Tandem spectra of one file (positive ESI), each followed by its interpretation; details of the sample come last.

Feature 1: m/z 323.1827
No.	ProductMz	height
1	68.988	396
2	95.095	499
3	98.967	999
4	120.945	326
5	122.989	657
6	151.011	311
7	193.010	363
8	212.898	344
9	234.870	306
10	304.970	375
Best ion formula, uncertain: C16H28NaO5+. Another ion of the same compound would help confirm this. tR 697 s.

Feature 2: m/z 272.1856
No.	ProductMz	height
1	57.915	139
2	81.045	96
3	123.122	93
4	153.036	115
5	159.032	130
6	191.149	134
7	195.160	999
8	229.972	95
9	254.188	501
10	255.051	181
Best ion formula, uncertain: C14H26NO4+. tR 694 s.

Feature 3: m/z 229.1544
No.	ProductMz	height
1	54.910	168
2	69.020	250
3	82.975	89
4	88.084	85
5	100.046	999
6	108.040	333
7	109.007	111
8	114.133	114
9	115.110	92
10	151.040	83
Best ion formula, uncertain: C11H21N2O3+. This scan alone may not settle the call. tR 698 s.

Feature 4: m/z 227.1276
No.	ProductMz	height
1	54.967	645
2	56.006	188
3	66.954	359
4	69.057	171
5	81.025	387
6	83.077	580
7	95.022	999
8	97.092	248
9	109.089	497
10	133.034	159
Composition C12H19O4+; not identified further. This scan alone may not settle the call. Some main peaks are unassigned, so the spectrum may be mixed. tR 696 s.

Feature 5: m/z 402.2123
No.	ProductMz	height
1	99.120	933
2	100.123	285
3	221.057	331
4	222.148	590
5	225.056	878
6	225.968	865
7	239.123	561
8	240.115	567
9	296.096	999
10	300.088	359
Likely siloxane background ion. This scan alone may not settle the call. tR 698 s.

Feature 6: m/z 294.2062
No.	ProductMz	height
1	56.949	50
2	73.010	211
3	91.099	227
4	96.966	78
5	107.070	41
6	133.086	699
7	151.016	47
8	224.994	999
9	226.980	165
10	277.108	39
Best ion formula, uncertain: C17H28NO3+. Some main peaks are unassigned, so the spectrum may be mixed. tR 697 s.

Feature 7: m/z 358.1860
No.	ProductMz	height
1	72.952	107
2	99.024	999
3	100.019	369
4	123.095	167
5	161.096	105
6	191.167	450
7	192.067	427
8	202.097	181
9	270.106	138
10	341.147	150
Composition C17H28NO7+; not identified further. This scan alone may not settle the call. tR 694 s.

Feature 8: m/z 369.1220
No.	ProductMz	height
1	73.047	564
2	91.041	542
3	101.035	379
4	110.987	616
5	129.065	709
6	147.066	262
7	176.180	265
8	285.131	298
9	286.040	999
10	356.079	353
No annotation. tR 695 s.

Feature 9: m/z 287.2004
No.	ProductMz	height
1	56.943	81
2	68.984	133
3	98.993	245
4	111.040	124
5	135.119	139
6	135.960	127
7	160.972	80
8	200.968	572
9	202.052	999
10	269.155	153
Best ion formula, uncertain: C19H27O2+. Another ion of the same compound would help confirm this. Some main peaks are unassigned, so the spectrum may be mixed. tR 695 s.

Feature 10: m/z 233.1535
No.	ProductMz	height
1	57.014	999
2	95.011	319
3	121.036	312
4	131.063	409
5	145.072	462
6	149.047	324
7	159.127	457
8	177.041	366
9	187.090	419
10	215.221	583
Best ion formula, uncertain: C15H21O2+. Some main peaks are unassigned, so the spectrum may be mixed. tR 697 s.

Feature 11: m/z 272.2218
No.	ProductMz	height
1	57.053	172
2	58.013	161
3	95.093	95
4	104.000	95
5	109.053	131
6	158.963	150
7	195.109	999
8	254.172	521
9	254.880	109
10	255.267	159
Best ion formula, uncertain: C15H30NO3+. Some main peaks are unassigned, so the spectrum may be mixed. tR 696 s.

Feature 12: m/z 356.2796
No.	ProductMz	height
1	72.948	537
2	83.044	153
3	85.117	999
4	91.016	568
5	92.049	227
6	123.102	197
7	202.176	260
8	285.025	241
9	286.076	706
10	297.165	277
Unknown. tR 697 s.

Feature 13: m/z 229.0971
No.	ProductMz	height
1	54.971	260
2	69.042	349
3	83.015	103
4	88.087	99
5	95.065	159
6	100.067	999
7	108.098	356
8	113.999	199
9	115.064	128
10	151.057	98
No confident match or formula. tR 695 s.

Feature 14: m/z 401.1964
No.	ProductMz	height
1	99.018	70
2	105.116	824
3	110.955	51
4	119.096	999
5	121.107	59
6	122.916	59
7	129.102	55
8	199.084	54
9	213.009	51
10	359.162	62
Unassigned. tR 696 s.

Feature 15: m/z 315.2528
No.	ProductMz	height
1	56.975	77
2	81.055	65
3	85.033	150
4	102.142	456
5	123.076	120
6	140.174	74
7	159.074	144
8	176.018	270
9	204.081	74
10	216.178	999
Best ion formula, uncertain: C18H35O4+. This scan alone may not settle the call. Some main peaks are unassigned, so the spectrum may be mixed. tR 698 s.

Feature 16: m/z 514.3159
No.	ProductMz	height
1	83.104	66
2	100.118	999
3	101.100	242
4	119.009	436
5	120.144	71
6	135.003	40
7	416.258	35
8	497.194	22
Best ion formula, uncertain: C30H44NO6+. This scan alone may not settle the call. Some main peaks are unassigned, so the spectrum may be mixed. tR 698 s.

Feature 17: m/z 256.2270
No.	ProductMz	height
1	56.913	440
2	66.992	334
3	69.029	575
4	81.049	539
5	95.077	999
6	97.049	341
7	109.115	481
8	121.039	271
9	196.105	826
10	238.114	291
Best ion formula, uncertain: C15H30NO2+. Some main peaks are unassigned, so the spectrum may be mixed. tR 696 s.

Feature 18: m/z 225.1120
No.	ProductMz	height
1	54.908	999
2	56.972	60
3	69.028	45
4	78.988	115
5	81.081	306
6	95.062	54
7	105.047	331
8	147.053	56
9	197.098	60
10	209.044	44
Composition C12H17O4+; not identified further. This scan alone may not settle the call. tR 695 s.

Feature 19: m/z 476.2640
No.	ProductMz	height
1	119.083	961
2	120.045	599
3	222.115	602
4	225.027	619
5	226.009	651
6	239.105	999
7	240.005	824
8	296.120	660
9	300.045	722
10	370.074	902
Best ion formula, uncertain: C26H38NO7+. Some main peaks are unassigned, so the spectrum may be mixed. tR 695 s.

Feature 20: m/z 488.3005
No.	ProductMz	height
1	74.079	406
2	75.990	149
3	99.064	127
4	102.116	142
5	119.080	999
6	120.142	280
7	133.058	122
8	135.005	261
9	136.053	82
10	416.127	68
Best ion formula, uncertain: C28H42NO6+. This scan alone may not settle the call. tR 695 s.

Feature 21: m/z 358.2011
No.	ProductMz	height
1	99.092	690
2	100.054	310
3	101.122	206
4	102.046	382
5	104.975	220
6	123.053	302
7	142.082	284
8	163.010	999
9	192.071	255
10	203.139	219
Composition C21H28NO4+; not identified further. This scan alone may not settle the call. Some main peaks are unassigned, so the spectrum may be mixed. tR 698 s.

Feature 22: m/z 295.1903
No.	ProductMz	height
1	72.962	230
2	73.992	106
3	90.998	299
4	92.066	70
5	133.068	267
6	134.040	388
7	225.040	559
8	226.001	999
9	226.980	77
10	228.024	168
Best ion formula, uncertain: C17H27O4+. This scan alone may not settle the call. Some main peaks are unassigned, so the spectrum may be mixed. tR 695 s.

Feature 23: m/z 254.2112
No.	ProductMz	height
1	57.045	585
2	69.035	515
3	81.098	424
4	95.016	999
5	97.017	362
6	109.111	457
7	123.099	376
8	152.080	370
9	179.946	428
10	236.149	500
Best ion formula, uncertain: C15H28NO2+. Some main peaks are unassigned, so the spectrum may be mixed. tR 698 s.

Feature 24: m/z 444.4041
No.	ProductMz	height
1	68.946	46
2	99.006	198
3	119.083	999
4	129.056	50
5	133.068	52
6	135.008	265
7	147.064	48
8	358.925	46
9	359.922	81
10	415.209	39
Best ion formula, uncertain: C26H54NO4+. Another ion of the same compound would help confirm this. Some main peaks are unassigned, so the spectrum may be mixed. tR 698 s.

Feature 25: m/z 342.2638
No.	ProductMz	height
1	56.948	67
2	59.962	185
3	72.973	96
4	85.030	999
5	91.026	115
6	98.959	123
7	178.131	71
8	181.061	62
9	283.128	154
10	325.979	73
Composition C19H36NO4+; not identified further. This scan alone may not settle the call. Some main peaks are unassigned, so the spectrum may be mixed. tR 696 s.

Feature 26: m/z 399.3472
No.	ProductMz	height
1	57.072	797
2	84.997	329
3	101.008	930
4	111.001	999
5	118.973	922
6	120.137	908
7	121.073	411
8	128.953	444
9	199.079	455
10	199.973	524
Best ion formula, uncertain: C24H47O4+. This scan alone may not settle the call. Some main peaks are unassigned, so the spectrum may be mixed. tR 695 s.

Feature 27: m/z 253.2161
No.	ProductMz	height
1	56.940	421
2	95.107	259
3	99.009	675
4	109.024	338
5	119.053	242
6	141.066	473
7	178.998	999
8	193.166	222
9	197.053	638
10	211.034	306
Unassigned. tR 695 s.

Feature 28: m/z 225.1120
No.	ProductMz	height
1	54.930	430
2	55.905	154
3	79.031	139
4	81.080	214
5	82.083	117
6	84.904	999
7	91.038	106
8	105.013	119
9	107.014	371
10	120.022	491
Composition C12H17O4+; not identified further. This scan alone may not settle the call. Some main peaks are unassigned, so the spectrum may be mixed. tR 697 s.

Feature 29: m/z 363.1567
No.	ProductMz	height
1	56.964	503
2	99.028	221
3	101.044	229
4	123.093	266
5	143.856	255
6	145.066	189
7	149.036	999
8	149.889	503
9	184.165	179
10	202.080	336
Best ion formula, uncertain: C21H24NaO4+. This scan alone may not settle the call. Some main peaks are unassigned, so the spectrum may be mixed. tR 695 s.

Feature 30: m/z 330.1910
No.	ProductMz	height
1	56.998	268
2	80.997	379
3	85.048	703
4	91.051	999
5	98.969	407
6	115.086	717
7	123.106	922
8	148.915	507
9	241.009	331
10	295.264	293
Unknown. tR 696 s.

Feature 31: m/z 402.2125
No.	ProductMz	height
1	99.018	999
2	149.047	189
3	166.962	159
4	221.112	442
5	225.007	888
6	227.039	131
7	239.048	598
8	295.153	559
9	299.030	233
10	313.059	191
Likely siloxane background ion. This scan alone may not settle the call. tR 697 s.

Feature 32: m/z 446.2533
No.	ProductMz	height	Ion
1	119.096	105
2	133.101	999	C10H13+
3	134.073	179	C9H10O+•
4	135.027	94
5	148.859	55
6	149.956	51
7	150.990	97
8	279.167	132
9	297.108	358
10	362.123	50
C25H36NO6+; most likely C25H32O6 as [M+NH4]+. No structure assigned. This scan alone may not settle the call. tR 695 s.
Possible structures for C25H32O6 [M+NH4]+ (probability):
11% Cc1ccc(C2OC(C(O)CO)C3OC(c4ccc(C)c(C)c4)OC(C)C3O2)cc1C
7% Cc1ccc(C2OC3COC(c4ccc(C(C)C)cc4)OC3C(C(O)CO)O2)cc1C
4% Cc1ccc(C2OCC3OC(c4ccc(C(C)C)cc4)OC(C(O)CO)C3O2)cc1C
78% not listed

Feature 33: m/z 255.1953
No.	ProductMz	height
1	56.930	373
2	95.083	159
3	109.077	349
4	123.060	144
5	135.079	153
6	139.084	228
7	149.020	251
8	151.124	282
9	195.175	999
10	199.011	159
C15H27O3+; most likely C15H26O3 as [M+H]+. No structure assigned. Some main peaks are unassigned, so the spectrum may be mixed. tR 698 s.

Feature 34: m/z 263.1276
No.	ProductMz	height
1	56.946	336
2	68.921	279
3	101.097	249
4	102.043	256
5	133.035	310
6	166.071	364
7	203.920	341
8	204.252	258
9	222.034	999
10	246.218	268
Best ion formula, uncertain: C15H19O4+. Some main peaks are unassigned, so the spectrum may be mixed. tR 699 s.

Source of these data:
Species: Homo sapiens
Mass spectrometer: Orbitrap Eclipse
Preparation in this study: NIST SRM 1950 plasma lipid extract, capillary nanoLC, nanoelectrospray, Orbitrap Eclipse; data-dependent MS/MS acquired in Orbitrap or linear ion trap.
Sample: material: plasma (NIST SRM 1950 reference material); method: MS/MS in quadrupole linear ion trap
Data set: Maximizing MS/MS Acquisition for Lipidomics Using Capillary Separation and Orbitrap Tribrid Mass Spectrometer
